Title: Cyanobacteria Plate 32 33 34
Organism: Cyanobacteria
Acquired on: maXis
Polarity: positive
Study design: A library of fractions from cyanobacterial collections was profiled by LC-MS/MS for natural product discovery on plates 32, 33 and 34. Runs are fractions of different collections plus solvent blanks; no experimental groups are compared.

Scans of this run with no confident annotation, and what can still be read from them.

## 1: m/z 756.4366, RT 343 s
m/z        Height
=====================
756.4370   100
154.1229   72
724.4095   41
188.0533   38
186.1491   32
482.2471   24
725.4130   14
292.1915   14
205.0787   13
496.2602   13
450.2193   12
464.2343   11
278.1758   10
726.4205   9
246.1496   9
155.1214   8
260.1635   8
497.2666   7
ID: Losses from the precursor: CH4O to 724.4095. Tentative composition C40H62N5O7S+. A better scan would help confirm this. Confidence 0.67.

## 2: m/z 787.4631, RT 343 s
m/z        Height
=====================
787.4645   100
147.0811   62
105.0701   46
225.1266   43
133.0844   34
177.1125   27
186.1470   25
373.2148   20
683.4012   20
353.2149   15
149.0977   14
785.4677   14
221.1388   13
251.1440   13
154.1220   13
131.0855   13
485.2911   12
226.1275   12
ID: Tentative composition C44H67O12+. Another ion of the same compound would help confirm this. Confidence 0.89.

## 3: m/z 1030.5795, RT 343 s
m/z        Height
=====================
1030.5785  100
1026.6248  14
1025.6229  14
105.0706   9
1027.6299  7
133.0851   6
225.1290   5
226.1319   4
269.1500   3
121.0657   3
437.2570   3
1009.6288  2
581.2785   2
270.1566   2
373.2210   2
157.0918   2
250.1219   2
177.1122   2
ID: Fragments with one fitting formula: 121.0657 C8H9O+, 105.0706 C8H9+.
